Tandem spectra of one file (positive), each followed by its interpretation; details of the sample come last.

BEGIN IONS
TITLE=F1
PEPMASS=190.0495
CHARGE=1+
144.0446 999 C9H6NO+
190.0503 819 C10H8NO3+ (precursor)
172.0393 509 C10H6NO2+
144.1029 44
145.0471 35
116.0492 20
END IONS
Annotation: Likely Kynurenic acid, O=C(O)c1cc(=O)c2ccccc2[nH]1 (C10H7NO3, [M+H]+). (p = 0.78). Retention time: 1.3 min.
Ranked candidates for C10H7NO3 [M+H]+: Kynurenic acid, O=C(O)c1cc(=O)c2ccccc2[nH]1 0.78 | 8-hydroxy-2-quinolinecarboxylic acid, O=C(O)c1ccc2cccc(O)c2n1 0.04 | none of these 0.18

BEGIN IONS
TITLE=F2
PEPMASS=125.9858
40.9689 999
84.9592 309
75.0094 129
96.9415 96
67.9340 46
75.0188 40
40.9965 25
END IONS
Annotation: Likely inorganic or metal-containing ion. (p = 0.80). Retention time: 1.3 min.

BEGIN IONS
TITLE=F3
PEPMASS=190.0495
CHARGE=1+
144.0442 999 C9H6NO+
190.0499 799 C10H8NO3+ (precursor)
172.0391 523 C10H6NO2+
162.0551 40
144.1022 30
145.0484 27
172.0871 26
116.0480 24
END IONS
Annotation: Likely Kynurenic acid, O=C(O)c1cc(=O)c2ccccc2[nH]1 (C10H7NO3, [M+H]+). (p = 0.78). Retention time: 1.3 min.
Ranked candidates for C10H7NO3 [M+H]+: Kynurenic acid, O=C(O)c1cc(=O)c2ccccc2[nH]1 0.78 | 8-hydroxy-2-quinolinecarboxylic acid, O=C(O)c1ccc2cccc(O)c2n1 0.04 | none of these 0.18

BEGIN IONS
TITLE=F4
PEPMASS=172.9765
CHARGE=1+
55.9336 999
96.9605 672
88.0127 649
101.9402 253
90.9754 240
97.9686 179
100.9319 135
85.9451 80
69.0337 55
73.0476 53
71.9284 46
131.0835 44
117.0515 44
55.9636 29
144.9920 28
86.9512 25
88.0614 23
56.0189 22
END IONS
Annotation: Likely inorganic or metal-containing ion. (p = 0.80). Retention time: 1.3 min.

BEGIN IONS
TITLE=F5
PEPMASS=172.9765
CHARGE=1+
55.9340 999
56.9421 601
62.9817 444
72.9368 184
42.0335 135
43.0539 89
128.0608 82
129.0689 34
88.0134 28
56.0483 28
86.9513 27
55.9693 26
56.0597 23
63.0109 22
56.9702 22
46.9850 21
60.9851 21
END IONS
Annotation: Likely inorganic or metal-containing ion. (p = 0.80). Retention time: 1.3 min.

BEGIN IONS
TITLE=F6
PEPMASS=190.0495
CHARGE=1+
144.0442 999 C9H6NO+
190.0497 720 C10H8NO3+ (precursor)
172.0385 443 C10H6NO2+
116.9763 156
145.0476 60
116.0478 39
106.0753 35
144.1025 26
97.0273 21
END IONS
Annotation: Likely Kynurenic acid, O=C(O)c1cc(=O)c2ccccc2[nH]1 (C10H7NO3, [M+H]+). (p = 0.77). Retention time: 1.3 min.
Ranked candidates for C10H7NO3 [M+H]+: Kynurenic acid, O=C(O)c1cc(=O)c2ccccc2[nH]1 0.77 | 8-hydroxy-2-quinolinecarboxylic acid, O=C(O)c1ccc2cccc(O)c2n1 0.04 | none of these 0.19

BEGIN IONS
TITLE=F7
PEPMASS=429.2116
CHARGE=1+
249.1491 999 C15H21O3+
429.2095 400 C21H33O9+ (precursor)
231.1370 371 C15H19O2+
394.1674 187
411.1676 155
185.0411 134
395.1693 124 C20H27O8+
227.1442 123
221.1486 105
229.1513 99
205.1222 95 C13H17O2+
321.0567 91
412.1831 85
231.0993 85 C14H15O3+
231.7592 74
183.0349 73
193.1212 72 C12H17O2+
393.1905 63 C21H29O7+
END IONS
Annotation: Ion formula probably C21H33O9+. (p = 0.59). Retention time: 1.4 min.

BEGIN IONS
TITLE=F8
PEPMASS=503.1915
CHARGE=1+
131.0487 999 C9H7O+
137.0588 984 C8H9O2+
163.0750 550 C10H11O2+
151.0378 517 C8H7O3+
85.0272 515 C4H5O2+
45.0331 420 C2H5O+
175.0742 308 C11H11O2+
197.0803 259 C10H13O4+
69.0329 246 C4H5O+
127.0399 225
147.0437 205 C9H7O2+
73.0274 200 C3H5O2+
97.0281 178 C5H5O2+
263.1083 178
219.0840 170 C9H15O6+
251.1058 168 C17H15O2+
57.0326 158 C3H5O+
103.0525 140
END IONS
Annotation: Ion formula probably C26H31O10+. (p = 0.86). Retention time: 1.4 min.

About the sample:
Organism or sample type: Thapsia garganica
Preparation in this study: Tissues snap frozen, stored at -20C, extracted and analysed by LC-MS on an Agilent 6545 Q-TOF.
Title: Thapsia Chemical Defense
Tags: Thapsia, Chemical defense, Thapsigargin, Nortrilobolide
